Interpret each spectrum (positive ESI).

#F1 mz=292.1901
69.071 (41, C5H9+), 88.076 (100, C4H10NO+), 97.066 (7, C6H9O+), 109.066 (8, C7H9O+), 121.066 (22, C8H9O+), 137.061 (4, C8H9O2+), 187.114 (15, C13H15O+), 205.122 (90, C13H17O2+ loss of C4H9NO), 206.128 (7)
Which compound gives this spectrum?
C17H26NO3+; most likely C17H25NO3 as [M+H]+. No structure assigned. Elutes at 264 s.
Ranked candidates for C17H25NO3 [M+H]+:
- 10% COc1cccc(C2(N3CCOCC3)CCCC(O)C2)c1 (in silico)
- 5% COc1cccc(C2(N3CCOCC3)CCCCC2O)c1 (in silico)
- 85% none of these

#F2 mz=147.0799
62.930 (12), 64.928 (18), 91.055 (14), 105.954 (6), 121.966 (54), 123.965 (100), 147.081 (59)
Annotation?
Reads as inorganic or metal-containing ion. Elutes at 311 s.

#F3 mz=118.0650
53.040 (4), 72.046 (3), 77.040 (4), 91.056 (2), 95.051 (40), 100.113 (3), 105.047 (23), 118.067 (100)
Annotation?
Best ion formula, uncertain: C8H8N+. Elutes at 311 s.

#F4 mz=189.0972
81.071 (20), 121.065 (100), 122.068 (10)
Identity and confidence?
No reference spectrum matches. Formula candidates: C6H13N4O3+, score 0.10. Elutes at 312 s.

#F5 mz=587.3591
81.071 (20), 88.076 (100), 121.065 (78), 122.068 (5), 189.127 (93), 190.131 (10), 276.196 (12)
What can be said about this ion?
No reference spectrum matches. Formula: undetermined. Small ions: 88.076 C4H10NO+, 81.071 C6H9+. Elutes at 312 s.

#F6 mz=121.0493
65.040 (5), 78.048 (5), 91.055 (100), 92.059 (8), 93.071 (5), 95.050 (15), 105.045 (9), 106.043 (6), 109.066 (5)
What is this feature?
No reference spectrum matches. Formula: undetermined. Elutes at 312 s.

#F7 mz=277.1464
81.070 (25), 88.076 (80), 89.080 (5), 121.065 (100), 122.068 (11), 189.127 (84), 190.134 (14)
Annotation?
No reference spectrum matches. Formula candidates: C17H17N4+, score 0.08. Small ions: 88.076 C4H10NO+, 81.070 C6H9+. Elutes at 312 s.

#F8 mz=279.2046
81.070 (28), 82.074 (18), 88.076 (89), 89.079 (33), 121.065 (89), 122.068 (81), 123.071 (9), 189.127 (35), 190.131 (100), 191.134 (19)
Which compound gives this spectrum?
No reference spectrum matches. Formula: undetermined. Small ions: 88.076 C4H10NO+, 81.070 C6H9+. Elutes at 312 s.

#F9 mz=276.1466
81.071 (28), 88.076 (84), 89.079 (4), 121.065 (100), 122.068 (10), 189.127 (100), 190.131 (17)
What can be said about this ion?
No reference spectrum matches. Formula: undetermined. Small ions: 88.076 C4H10NO+, 81.071 C6H9+. Elutes at 312 s.

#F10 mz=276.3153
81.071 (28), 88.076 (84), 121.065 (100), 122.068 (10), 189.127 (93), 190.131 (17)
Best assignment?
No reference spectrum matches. Formula: undetermined. Elutes at 312 s.

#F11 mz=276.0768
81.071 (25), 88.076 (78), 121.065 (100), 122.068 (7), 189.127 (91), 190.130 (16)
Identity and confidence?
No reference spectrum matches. Formula: undetermined. Small ions: 88.076 C4H10NO+, 81.071 C6H9+. Elutes at 313 s.

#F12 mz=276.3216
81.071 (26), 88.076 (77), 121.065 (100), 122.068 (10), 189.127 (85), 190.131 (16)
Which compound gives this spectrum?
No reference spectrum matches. Formula: undetermined. Elutes at 313 s.

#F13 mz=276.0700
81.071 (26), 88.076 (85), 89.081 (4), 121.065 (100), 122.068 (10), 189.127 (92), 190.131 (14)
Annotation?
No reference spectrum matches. Formula: undetermined. Small ions: 88.076 C4H10NO+, 81.071 C6H9+. Elutes at 313 s.

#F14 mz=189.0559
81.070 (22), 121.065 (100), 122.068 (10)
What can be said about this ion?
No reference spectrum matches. Formula candidates: C11H9O3+, score 0.42. Elutes at 313 s.

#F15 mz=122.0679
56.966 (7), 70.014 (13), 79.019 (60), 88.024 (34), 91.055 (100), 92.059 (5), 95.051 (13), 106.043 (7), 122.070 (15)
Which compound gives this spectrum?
Composition C8H9O+; not identified further. The selected precursor is its M+1 isotope peak. Elutes at 319 s.

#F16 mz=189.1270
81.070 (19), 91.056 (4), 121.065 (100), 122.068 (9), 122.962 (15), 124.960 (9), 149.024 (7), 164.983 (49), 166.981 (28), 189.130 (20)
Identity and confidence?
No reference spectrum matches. Formula: undetermined. Precursor loses C5H8 to 121.065. Small ions: 81.070 C6H9+. Elutes at 332 s.

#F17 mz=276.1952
81.067 (4), 81.071 (22, C6H9+), 88.076 (61, C4H10NO+), 121.065 (100, C8H9O+), 122.070 (14), 189.130 (68), 190.132 (10)
Best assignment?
C17H26NO2+; most likely C17H25NO2 as [M+H]+. No structure assigned. A better scan would help confirm this. Elutes at 394 s.
Ranked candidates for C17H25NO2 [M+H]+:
- 10% CCCC(C(=O)c1ccc(OC)c(C)c1)N1CCCC1 (in silico)
- 3% CCCC(C(=O)c1ccc(OCC)cc1)N1CCCC1 (in silico)
- 87% none of these

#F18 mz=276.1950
66.024 (4), 81.028 (5), 81.067 (7), 81.071 (31, C6H9+), 88.076 (77, C4H10NO+), 95.091 (5), 121.066 (100, C8H9O+), 122.069 (6), 170.958 (8), 189.130 (86), 190.134 (7), 202.912 (6), 273.101 (6)
Best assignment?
Composition C17H26NO2+; not identified further. A better scan would help confirm this. Elutes at 415 s.
Ranked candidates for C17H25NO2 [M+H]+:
- 17% 5-MeO-DiBF, COc1ccc2occ(CCN(C(C)C)C(C)C)c2c1
- 83% none of these

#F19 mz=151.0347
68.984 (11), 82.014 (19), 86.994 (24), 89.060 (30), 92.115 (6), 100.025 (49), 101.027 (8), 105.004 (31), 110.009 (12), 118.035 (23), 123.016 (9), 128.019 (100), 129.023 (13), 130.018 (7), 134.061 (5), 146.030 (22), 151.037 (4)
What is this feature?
Probably not a sample metabolite as such: magnesium adduct ion, MgC5H7N2O2+. Elutes at 456 s.

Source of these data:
Study organism: Law enforcement seizures, Powder
Preparation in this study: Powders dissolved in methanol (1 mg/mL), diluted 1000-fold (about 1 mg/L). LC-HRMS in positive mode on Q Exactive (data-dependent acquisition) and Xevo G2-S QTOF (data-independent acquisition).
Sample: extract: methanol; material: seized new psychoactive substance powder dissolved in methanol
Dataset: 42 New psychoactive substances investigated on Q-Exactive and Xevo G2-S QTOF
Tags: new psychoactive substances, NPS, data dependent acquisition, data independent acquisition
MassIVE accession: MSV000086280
